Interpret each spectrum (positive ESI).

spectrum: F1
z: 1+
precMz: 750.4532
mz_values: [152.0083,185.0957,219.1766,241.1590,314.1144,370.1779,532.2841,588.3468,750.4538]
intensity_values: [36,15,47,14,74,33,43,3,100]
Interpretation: C44H61N3NaO6+; most likely C44H61N3O6 as [M+Na]+. No structure assigned. It comes off at 48.0 min.
Assigned peaks: m/z 750.4538 C44H61N3NaO6+ precursor; m/z 152.0083 C3H3N3NaO3+
Possible structures for C44H61N3O6 [M+Na]+ (probability): CC(C)(C)c1cc(Cn2c(=O)n(Cc3cc(C(C)(C)C)c(O)c(C(C)(C)C)c3)c(=O)n(Cc3cc(C(C)(C)C)c(O)c(C(C)(C)C)c3)c2=O)ccc1O, p=0.24; CCCCc1cc(O)ccc1Cn1c(=O)n(Cc2cc(CCCC)c(O)c(CCCC)c2)c(=O)n(Cc2cc(CCCC)c(O)c(CCCC)c2)c1=O, p=0.03; none of these, p=0.73

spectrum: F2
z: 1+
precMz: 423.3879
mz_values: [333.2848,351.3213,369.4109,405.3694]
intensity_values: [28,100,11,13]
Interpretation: Best ion formula, uncertain: C27H51O3+. This scan alone may not settle the call. Some main peaks are unassigned, so the spectrum may be mixed. It comes off at 48.2 min.

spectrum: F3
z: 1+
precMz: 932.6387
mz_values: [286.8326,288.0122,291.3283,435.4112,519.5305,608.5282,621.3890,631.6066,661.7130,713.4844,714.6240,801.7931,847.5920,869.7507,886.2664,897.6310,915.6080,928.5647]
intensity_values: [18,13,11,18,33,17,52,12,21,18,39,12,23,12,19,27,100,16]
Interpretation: Precursor loses NH3 to 915.6080, C12H20O10 to 608.5282. It comes off at 49.8 min.

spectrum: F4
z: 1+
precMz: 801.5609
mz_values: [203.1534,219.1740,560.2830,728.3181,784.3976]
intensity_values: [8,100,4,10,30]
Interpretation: Best ion formula, uncertain: C48H73N4O6+. Another ion of the same compound would help confirm this. It comes off at 50.1 min.
Assigned peaks: m/z 219.1740 C10H23N2O3+; m/z 203.1534 C8H19N4O2+

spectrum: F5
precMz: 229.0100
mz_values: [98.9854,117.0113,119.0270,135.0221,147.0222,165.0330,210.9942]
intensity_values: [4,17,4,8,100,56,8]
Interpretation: Ranked ion formulas (unconfirmed): C7H5N2O7+ (score 0.52, explains 81%); C5H10O8P+ (score 0.16, explains 87%). If right, neutral C7H4N2O7, [M+H]+. It comes off at 50.8 min.

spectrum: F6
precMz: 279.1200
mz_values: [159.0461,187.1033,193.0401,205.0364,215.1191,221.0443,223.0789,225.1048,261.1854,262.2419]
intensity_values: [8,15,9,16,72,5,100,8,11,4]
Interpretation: Ranked ion formulas (unconfirmed): C14H19N2O2S+ (score 0.16, explains 64%). It comes off at 51.0 min.

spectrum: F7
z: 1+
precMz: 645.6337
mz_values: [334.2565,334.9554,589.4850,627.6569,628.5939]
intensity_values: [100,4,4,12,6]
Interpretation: Ranked ion formulas (unconfirmed): C42H81N2O2+ (score 0.15, explains 48%). It comes off at 51.4 min.

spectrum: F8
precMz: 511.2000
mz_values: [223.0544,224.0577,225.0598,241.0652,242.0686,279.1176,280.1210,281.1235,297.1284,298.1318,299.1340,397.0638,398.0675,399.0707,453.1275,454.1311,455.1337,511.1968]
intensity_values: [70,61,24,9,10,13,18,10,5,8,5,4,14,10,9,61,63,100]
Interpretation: Ranked ion formulas (unconfirmed): C28H31O9+ (score 0.44, explains 92%). It comes off at 52.1 min.

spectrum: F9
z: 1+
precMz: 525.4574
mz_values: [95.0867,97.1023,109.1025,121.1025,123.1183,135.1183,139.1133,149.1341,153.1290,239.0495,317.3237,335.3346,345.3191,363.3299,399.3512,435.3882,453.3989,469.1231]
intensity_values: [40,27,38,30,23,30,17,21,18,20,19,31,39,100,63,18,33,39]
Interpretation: Low-mass fragments fit 97.1023 C7H13+. Ranked ion formulas (unconfirmed): C32H61O5+ (score 0.27, explains 85%). It comes off at 53.1 min.

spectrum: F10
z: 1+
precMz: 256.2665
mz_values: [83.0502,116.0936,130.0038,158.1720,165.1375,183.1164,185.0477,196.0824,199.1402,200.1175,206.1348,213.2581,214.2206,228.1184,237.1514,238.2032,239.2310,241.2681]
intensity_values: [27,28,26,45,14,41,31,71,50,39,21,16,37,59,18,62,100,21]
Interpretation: Precursor loses C3H6 to 214.2206. It comes off at 53.3 min.

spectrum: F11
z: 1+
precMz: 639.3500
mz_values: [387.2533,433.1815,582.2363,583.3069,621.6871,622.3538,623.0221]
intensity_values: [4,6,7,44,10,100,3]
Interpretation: Ranked ion formulas (unconfirmed): C44H47O4+ (score 0.09, explains 59%). It comes off at 53.5 min.

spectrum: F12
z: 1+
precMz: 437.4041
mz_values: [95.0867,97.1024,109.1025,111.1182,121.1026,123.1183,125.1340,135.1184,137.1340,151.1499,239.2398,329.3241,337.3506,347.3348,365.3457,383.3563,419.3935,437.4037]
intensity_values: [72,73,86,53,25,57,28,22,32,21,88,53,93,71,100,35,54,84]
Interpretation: Best ion formula, uncertain: C28H53O3+. It comes off at 53.7 min.
Assigned peaks: m/z 437.4037 C28H53O3+ precursor; m/z 419.3935 C28H51O2+; m/z 383.3563 C24H47O3+; m/z 365.3457 C24H45O2+; m/z 347.3348 C24H43O+; m/z 337.3506 C23H45O+; m/z 239.2398 C16H31O+; m/z 151.1499 C11H19+; m/z 137.1340 C10H17+; m/z 135.1184 C10H15+; m/z 125.1340 C9H17+; m/z 123.1183 C9H15+; m/z 121.1026 C9H13+; m/z 111.1182 C8H15+; m/z 109.1025 C8H13+; m/z 97.1024 C7H13+; m/z 95.0867 C7H11+

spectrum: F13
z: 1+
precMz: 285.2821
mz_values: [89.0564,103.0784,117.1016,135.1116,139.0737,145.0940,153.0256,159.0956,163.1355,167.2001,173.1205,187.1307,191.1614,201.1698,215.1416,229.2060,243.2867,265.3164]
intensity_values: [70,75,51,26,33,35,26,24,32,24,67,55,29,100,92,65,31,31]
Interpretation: Unknown. It comes off at 54.2 min.

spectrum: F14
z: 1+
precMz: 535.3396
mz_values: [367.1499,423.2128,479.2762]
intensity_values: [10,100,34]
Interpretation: Precursor loses C4H8 to 479.2762. Ranked ion formulas (unconfirmed): C41H43+ (score 0.09, explains 90%). It comes off at 54.2 min.

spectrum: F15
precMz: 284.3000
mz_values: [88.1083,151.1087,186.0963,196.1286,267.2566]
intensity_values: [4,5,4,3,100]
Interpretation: Ranked ion formulas (unconfirmed): C18H38NO+ (score 0.18, explains 37%). It comes off at 54.3 min.

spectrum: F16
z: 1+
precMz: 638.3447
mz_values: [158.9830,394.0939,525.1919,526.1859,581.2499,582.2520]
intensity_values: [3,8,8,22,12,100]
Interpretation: Best ion formula, uncertain: C33H54NO7P2+. Another ion of the same compound would help confirm this. Some main peaks are unassigned, so the spectrum may be mixed. It comes off at 54.4 min.

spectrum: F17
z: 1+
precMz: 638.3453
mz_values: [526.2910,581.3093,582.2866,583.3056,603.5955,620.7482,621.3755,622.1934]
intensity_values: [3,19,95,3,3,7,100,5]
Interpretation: Best ion formula, uncertain: C33H54NO7P2+. Another ion of the same compound would help confirm this. It comes off at 55.4 min.
Assigned peaks: m/z 582.2866 C29H46NO7P2+

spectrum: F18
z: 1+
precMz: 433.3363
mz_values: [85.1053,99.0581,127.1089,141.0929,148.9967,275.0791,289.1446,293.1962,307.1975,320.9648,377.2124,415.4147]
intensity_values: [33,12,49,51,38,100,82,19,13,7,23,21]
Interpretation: Best ion formula, uncertain: C25H46NaO4+. Another ion of the same compound would help confirm this. Some main peaks are unassigned, so the spectrum may be mixed. It comes off at 56.2 min.

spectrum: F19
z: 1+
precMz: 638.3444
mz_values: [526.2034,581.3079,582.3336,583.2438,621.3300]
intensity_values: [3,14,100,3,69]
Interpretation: Best ion formula, uncertain: C33H54NO7P2+. Another ion of the same compound would help confirm this. It comes off at 56.5 min.

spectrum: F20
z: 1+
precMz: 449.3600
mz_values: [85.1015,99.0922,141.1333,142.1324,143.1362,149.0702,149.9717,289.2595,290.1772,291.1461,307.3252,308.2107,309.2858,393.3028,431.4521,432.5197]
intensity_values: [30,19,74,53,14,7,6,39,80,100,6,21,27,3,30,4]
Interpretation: Low-mass fragments fit 99.0922 C5H11N2+, 85.1015 C6H13+. It comes off at 57.8 min.

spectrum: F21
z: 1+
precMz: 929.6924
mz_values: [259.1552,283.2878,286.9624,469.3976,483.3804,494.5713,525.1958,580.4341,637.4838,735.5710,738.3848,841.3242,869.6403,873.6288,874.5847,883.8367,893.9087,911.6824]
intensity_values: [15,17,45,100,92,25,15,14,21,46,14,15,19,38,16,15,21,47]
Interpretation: Precursor loses H2O to 911.6824, C4H8 to 873.6288. It comes off at 57.9 min.

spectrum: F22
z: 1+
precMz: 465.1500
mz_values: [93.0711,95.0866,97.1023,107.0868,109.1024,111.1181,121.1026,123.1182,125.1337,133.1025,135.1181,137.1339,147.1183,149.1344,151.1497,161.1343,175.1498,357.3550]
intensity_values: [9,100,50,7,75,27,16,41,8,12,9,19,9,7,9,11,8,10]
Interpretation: Low-mass fragments fit 125.1337 C9H17+, 111.1181 C8H15+, 97.1023 C7H13+. It comes off at 59.5 min.

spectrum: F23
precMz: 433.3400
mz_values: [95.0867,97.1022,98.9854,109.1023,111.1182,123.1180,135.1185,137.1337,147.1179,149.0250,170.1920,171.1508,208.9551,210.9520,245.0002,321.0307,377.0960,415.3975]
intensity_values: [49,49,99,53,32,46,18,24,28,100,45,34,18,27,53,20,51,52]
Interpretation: Low-mass fragments fit 170.1920 C11H24N+, 111.1182 C8H15+, 97.1022 C7H13+. It comes off at 60.8 min.

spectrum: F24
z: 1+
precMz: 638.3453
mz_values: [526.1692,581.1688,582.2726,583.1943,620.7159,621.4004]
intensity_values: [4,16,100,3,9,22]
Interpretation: Best ion formula, uncertain: C33H54NO7P2+. Another ion of the same compound would help confirm this. It comes off at 61.2 min.

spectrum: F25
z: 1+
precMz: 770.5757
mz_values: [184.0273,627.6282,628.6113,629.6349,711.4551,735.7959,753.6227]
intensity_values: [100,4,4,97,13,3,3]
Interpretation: Best ion formula, uncertain: C43H81NO8P+. It comes off at 62.1 min.

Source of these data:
Organism: Mus musculus
Mass spectrometer: LTQ Orbitrap Velos
Preparation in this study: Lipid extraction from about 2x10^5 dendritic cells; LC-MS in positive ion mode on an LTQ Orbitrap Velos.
This injection: time: 12 h; method: lipidomics, positive mode, LTQ Orbitrap Velos; material: dendritic cells; treatment: West Nile virus wild type (WNV-NY)
Data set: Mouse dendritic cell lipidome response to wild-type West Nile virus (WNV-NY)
